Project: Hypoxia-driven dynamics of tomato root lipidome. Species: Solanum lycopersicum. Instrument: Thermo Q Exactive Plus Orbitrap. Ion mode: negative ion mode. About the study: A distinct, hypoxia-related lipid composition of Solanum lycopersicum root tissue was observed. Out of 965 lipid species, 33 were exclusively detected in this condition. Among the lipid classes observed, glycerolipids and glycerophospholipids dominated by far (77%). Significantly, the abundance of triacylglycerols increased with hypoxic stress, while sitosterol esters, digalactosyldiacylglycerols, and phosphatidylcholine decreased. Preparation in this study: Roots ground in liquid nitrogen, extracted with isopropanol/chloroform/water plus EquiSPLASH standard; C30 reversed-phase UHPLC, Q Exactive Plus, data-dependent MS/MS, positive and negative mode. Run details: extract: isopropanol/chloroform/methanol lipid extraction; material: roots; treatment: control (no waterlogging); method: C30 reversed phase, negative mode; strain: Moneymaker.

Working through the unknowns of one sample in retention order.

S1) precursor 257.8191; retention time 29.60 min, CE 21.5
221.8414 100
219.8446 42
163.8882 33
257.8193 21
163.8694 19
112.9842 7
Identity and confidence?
Reads as inorganic or metal-containing ion. (p = 0.80) The spectrum may be mixed.

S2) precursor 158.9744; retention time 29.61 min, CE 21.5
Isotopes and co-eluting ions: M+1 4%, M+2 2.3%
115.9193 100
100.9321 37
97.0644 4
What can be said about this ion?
Reads as inorganic or metal-containing ion. (p = 0.80)

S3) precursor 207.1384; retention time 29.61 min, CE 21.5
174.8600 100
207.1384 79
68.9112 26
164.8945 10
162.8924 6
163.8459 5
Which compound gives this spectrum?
Reads as inorganic or metal-containing ion. (p = 0.80) The spectrum may be mixed.

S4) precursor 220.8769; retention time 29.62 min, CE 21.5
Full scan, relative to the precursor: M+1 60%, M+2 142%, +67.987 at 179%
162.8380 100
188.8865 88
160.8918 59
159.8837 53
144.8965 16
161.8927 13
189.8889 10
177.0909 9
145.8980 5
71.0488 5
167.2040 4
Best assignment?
Reads as inorganic or metal-containing ion. (p = 0.80)

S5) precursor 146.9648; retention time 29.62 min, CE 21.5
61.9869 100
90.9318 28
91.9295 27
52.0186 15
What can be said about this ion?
Reads as inorganic or metal-containing ion. (p = 0.65) The spectrum may be mixed.

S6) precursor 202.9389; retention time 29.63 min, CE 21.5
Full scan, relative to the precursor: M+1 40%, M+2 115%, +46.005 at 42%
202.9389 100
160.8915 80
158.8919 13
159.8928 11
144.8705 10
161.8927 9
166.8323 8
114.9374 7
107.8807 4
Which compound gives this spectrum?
Reads as inorganic or metal-containing ion. (p = 0.80)

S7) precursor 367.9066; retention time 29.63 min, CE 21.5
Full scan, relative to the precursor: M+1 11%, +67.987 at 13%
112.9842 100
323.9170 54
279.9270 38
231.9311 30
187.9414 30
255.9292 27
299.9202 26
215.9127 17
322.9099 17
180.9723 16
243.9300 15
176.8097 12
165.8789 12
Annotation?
Reads as inorganic or metal-containing ion. (p = 0.80)

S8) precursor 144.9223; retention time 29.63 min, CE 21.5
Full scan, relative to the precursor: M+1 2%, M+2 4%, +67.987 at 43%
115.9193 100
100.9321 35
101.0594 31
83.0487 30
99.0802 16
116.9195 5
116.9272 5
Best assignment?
Reads as inorganic or metal-containing ion. (p = 0.80)

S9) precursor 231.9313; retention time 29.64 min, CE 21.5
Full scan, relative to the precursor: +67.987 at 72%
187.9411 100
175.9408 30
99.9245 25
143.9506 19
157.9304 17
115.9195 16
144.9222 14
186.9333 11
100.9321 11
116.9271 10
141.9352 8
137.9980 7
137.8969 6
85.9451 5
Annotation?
Reads as inorganic or metal-containing ion. (p = 0.80)

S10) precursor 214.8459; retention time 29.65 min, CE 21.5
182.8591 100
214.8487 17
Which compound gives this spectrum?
Reads as inorganic or metal-containing ion. (p = 0.80) The spectrum may be mixed.

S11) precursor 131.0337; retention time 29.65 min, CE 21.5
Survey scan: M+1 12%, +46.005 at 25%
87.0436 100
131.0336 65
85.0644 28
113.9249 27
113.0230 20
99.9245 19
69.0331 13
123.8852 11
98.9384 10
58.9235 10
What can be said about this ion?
Precursor loses H2O to 113.0230, CO2 to 87.0436.

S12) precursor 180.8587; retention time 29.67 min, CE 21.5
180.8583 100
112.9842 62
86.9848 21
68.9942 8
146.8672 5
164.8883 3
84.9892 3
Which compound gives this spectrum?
Reads as inorganic or metal-containing ion. (p = 0.80) The spectrum may be mixed.

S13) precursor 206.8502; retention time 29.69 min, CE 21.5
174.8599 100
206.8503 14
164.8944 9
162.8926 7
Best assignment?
Reads as inorganic or metal-containing ion. (p = 0.80) The spectrum may be mixed.

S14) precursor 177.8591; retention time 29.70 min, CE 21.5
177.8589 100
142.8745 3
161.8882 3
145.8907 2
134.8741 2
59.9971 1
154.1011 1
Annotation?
Reads as inorganic or metal-containing ion. A better scan would help confirm this. (p = 0.78)

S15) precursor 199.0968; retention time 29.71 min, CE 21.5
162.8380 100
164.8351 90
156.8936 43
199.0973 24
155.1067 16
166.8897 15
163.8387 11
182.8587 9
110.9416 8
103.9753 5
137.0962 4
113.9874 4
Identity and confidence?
Tentative composition C10H15O4-. A better scan would help confirm this. Much of the strong signal is not assigned to this ion. The spectrum may be mixed.

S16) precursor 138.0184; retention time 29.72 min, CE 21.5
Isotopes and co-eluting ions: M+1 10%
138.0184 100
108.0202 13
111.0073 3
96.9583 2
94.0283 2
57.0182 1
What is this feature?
Precursor loses HCN to 111.0073, CO2 to 94.0283.

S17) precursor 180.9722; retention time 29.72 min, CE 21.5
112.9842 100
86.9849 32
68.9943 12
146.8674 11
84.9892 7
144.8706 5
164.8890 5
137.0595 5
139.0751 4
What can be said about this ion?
Reads as inorganic or metal-containing ion. (p = 0.80) The spectrum may be mixed.

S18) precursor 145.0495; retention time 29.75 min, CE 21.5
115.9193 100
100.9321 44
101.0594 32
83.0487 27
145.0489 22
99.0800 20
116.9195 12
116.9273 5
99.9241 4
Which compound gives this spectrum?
Reads as inorganic or metal-containing ion. A better scan would help confirm this. (p = 0.78) The spectrum may be mixed.

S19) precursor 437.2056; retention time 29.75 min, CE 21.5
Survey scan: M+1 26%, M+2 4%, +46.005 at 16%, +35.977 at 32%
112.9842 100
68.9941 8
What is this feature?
Tentative composition C23H30N2NaO5-. This ion alone may not settle the call.

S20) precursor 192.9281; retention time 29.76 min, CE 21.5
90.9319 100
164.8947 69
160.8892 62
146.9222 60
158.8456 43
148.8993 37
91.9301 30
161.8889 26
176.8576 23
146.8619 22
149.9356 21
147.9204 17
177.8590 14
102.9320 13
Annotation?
Reads as inorganic or metal-containing ion. (p = 0.80) The spectrum may be mixed.

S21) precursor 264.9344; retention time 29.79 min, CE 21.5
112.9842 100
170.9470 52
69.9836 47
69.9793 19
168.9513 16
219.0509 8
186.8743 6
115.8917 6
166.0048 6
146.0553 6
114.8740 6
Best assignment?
Reads as inorganic or metal-containing ion. (p = 0.80)

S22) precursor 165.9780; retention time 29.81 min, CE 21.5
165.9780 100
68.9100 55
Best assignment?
Reads as inorganic or metal-containing ion. (p = 0.65) The spectrum may be mixed.

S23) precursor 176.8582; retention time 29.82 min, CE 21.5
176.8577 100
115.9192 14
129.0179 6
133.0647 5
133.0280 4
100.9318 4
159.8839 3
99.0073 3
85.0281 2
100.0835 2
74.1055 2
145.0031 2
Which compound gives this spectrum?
Reads as inorganic or metal-containing ion. A better scan would help confirm this. (p = 0.78) The spectrum may be mixed.

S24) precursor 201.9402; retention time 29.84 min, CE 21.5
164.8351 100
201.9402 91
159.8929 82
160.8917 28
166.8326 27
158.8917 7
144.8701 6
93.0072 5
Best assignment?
Reads as inorganic or metal-containing ion. (p = 0.80) The spectrum may be mixed.

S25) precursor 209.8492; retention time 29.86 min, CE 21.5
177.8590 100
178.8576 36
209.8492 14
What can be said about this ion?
Reads as inorganic or metal-containing ion. (p = 0.80)

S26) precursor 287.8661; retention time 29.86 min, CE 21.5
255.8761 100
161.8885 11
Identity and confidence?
Reads as inorganic or metal-containing ion. A better scan would help confirm this. (p = 0.78)

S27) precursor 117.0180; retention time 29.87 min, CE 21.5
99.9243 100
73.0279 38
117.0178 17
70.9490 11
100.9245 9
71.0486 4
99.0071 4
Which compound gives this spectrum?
Reads as inorganic or metal-containing ion. (p = 0.80) The spectrum may be mixed.

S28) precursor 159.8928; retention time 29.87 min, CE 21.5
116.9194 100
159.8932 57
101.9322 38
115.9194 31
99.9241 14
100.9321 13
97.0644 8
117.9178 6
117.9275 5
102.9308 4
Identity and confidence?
Reads as inorganic or metal-containing ion. (p = 0.80) The spectrum may be mixed.

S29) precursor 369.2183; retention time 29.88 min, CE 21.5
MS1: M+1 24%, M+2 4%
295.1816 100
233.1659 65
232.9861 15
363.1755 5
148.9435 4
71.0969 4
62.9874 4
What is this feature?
Tentative composition C22H29N2O3-. A better scan would help confirm this. (p = 0.76).
Assigned peaks: 233.1659: C14H21N2O- (loss of C8H8O2) | 295.1816: C19H23N2O- (loss of C3H6O2)
